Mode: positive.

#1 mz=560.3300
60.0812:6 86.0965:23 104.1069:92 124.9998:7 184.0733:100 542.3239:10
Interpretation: Ranked ion formulas (unconfirmed): C26H52NNaO8P+ (92% of fragment height). Fragments with one fitting formula: 104.1069 C5H14NO+, 86.0965 C5H12N+, 60.0812 C3H10N+. Retention time: 5.2 min.

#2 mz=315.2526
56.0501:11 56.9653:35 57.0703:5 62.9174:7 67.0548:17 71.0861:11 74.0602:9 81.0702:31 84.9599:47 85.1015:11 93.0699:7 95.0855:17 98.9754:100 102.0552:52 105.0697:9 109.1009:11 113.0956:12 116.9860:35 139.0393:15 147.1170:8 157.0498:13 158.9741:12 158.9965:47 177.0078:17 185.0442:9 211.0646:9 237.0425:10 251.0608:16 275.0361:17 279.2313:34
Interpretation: Tentative composition C18H35O4+. Some main peaks are unassigned, so the spectrum may be mixed. Retention time: 5.6 min.

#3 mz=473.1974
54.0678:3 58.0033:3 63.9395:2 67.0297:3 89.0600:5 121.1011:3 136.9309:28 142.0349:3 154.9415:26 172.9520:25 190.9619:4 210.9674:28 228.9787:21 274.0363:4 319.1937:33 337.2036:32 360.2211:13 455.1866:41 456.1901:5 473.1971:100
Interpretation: Mass differences fit H2O to 455.1866. Fragments with one fitting formula: 121.1011 C9H13+, 89.0600 C4H9O2+, 67.0297 C3H3N2+. Retention time: 5.9 min.

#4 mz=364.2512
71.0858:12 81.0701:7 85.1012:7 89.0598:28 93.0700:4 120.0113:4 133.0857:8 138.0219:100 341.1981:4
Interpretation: Ranked ion formulas (unconfirmed): C18H38NO4S+ (82% of fragment height). The first would be C18H37NO4S as [M+H]+. Assuming C18H38NO4S+: main product ions: 138.0219 C3H8NO3S+, 120.0113 C3H6NO2S+, 85.1012 C6H13+, 81.0701 C6H9+, 71.0858 C5H11+. Retention time: 5.9 min.

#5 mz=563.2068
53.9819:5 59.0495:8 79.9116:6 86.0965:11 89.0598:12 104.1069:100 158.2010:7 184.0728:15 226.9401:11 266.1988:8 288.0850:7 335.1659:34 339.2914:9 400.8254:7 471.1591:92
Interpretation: Fragments with one fitting formula: 104.1069 C5H14NO+, 89.0598 C4H9O2+, 86.0965 C5H12N+, 59.0495 C3H7O+. Retention time: 6.2 min.

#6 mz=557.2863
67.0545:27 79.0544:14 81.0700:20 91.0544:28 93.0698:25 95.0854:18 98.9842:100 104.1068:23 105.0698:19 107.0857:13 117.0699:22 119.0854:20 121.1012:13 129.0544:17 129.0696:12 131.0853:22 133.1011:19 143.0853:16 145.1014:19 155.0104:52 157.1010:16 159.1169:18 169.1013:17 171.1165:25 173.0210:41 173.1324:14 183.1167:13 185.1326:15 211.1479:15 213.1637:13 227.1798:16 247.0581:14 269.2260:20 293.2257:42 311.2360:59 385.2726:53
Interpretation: Fragments with one fitting formula: 173.1324 C13H17+, 171.1165 C13H15+, 169.1013 C13H13+, 159.1169 C12H15+, 157.1010 C12H13+, 145.1014 C11H13+, 143.0853 C11H11+, 133.1011 C10H13+, 131.0853 C10H11+, 129.0696 C10H9+, 121.1012 C9H13+, 119.0854 C9H11+, 117.0699 C9H9+, 107.0857 C8H11+, 105.0698 C8H9+, 104.1068 C5H14NO+, 95.0854 C7H11+, 93.0698 C7H9+, 91.0544 C7H7+, 81.0700 C6H9+, 79.0544 C6H7+, 67.0545 C5H7+. Retention time: 6.2 min.

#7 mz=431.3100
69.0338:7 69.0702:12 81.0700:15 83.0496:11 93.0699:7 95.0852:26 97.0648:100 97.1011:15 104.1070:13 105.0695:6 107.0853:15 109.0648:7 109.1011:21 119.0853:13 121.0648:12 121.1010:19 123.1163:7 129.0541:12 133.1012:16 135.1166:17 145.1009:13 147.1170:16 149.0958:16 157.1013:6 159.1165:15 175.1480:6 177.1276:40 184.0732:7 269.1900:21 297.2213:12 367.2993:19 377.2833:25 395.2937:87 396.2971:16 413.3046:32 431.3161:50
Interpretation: Fragments with one fitting formula: 159.1165 C12H15+, 157.1013 C12H13+, 147.1170 C11H15+, 145.1009 C11H13+, 135.1166 C10H15+, 133.1012 C10H13+, 123.1163 C9H15+, 121.1010 C9H13+, 121.0648 C8H9O+, 119.0853 C9H11+, 109.1011 C8H13+, 109.0648 C7H9O+, 107.0853 C8H11+, 105.0695 C8H9+, 104.1070 C5H14NO+, 97.1011 C7H13+, 97.0648 C6H9O+, 95.0852 C7H11+, 93.0699 C7H9+, 83.0496 C5H7O+, 81.0700 C6H9+, 69.0702 C5H9+, 69.0338 C4H5O+. Retention time: 6.2 min.

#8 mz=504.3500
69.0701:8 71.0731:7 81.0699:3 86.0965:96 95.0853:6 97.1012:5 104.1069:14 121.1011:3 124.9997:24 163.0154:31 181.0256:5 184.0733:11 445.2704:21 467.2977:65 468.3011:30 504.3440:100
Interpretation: Fragments with one fitting formula: 104.1069 C5H14NO+, 97.1012 C7H13+, 95.0853 C7H11+, 86.0965 C5H12N+, 69.0701 C5H9+. Retention time: 6.4 min.

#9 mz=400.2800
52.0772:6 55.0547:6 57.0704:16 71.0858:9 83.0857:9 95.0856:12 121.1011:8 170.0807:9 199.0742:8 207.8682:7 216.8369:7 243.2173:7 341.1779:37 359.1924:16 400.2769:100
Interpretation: Fragments with one fitting formula: 121.1011 C9H13+, 95.0856 C7H11+, 83.0857 C6H11+, 71.0858 C5H11+, 57.0704 C4H9+, 55.0547 C4H7+. Retention time: 6.5 min.

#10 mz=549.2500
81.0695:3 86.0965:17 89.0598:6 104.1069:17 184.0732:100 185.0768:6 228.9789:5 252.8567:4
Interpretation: Fragments with one fitting formula: 104.1069 C5H14NO+, 89.0598 C4H9O2+, 86.0965 C5H12N+. Retention time: 6.6 min.

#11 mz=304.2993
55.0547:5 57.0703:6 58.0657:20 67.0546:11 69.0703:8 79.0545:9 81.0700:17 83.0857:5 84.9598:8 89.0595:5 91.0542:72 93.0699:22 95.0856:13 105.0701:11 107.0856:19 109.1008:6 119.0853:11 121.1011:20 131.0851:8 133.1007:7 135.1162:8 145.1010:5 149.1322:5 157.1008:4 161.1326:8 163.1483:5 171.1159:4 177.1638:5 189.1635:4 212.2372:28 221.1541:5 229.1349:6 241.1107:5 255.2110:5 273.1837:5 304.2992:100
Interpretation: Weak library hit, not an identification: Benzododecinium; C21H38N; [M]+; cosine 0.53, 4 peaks. Ranked ion formulas (unconfirmed): C21H38N+ (96% of fragment height). Assuming C21H38N+: assigned ions: 212.2372 C14H30N+, 189.1635 C14H21+, 177.1638 C13H21+, 163.1483 C12H19+, 161.1326 C12H17+, 149.1322 C11H17+, 145.1010 C11H13+, 135.1162 C10H15+, 133.1007 C10H13+, 131.0851 C10H11+, 121.1011 C9H13+, 119.0853 C9H11+, 109.1008 C8H13+, 107.0856 C8H11+, 105.0701 C8H9+, 95.0856 C7H11+, 93.0699 C7H9+, 91.0542 C7H7+, 83.0857 C6H11+, 81.0700 C6H9+, 79.0545 C6H7+, 69.0703 C5H9+, 67.0546 C5H7+, 58.0657 C3H8N+, 57.0703 C4H9+, 55.0547 C4H7+. Retention time: 6.7 min.

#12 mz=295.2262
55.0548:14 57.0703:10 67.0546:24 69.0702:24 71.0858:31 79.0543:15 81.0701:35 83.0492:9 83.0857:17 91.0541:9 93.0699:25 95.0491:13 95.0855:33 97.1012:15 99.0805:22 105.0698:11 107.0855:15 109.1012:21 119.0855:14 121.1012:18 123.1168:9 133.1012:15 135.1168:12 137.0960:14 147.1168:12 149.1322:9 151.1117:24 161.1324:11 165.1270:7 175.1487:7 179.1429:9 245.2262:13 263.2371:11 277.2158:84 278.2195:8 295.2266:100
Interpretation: Likely formula C18H30O3 ([M+H]+, ion C18H31O3+). Retention time: 7.0 min.
Peaks:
55.0548 C4H7+
57.0703 C4H9+
67.0546 C5H7+
69.0702 C5H9+
71.0858 C5H11+
79.0543 C6H7+
81.0701 C6H9+
83.0492 C5H7O+
83.0857 C6H11+
91.0541 C7H7+
93.0699 C7H9+
95.0491 C6H7O+
95.0855 C7H11+
97.1012 C7H13+
99.0805 C6H11O+
105.0698 C8H9+
107.0855 C8H11+
109.1012 C8H13+
119.0855 C9H11+
121.1012 C9H13+
123.1168 C9H15+
133.1012 C10H13+
135.1168 C10H15+
137.0960 C9H13O+
147.1168 C11H15+
149.1322 C11H17+
151.1117 C10H15O+
161.1324 C12H17+
165.1270 C11H17O+
175.1487 C13H19+
179.1429 C12H19O+
277.2158 C18H29O2+ (loss of H2O)
295.2266 precursor

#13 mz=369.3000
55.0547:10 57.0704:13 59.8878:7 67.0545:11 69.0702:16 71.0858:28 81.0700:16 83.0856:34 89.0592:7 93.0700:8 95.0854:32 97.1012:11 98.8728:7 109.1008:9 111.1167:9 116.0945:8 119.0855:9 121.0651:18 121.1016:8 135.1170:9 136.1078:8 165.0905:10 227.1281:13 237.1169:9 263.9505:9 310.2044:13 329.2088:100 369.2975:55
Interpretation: Fragments with one fitting formula: 135.1170 C10H15+, 121.1016 C9H13+, 121.0651 C8H9O+, 119.0855 C9H11+, 111.1167 C8H15+, 109.1008 C8H13+, 97.1012 C7H13+, 95.0854 C7H11+, 93.0700 C7H9+, 89.0592 C4H9O2+, 83.0856 C6H11+, 81.0700 C6H9+, 71.0858 C5H11+, 69.0702 C5H9+, 67.0545 C5H7+, 57.0704 C4H9+, 55.0547 C4H7+. Retention time: 7.1 min.

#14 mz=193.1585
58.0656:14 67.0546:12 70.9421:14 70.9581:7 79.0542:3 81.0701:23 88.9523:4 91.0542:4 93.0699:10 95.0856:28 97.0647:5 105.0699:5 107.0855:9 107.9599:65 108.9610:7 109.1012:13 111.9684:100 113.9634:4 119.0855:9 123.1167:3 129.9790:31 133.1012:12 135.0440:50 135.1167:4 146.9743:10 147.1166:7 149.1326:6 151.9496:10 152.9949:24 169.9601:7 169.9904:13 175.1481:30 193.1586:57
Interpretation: Likely formula C13H20O ([M+H]+, ion C13H21O+). Some main peaks are unassigned, so the spectrum may be mixed. Retention time: 7.3 min.

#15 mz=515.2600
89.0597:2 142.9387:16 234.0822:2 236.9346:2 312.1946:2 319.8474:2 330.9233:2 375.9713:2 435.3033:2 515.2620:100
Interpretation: Mass differences fit SO3 to 435.3033. Fragments with one fitting formula: 89.0597 C4H9O2+. Retention time: 7.5 min.

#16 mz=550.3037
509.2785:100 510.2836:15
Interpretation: Ranked ion formulas (unconfirmed): C26H48NO9S+ (88% of fragment height). Retention time: 7.8 min.

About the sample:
Organism: Mus musculus
Instrument: Q Exactive
Study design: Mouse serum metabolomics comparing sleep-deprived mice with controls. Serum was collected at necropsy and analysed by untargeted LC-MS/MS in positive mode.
Treatment: sleep deprivation
Material: serum
Strain: C57BL/6N
Method: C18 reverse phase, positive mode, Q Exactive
Extract: methanol-water (4:1)
Data set: ONR Primary - plasma
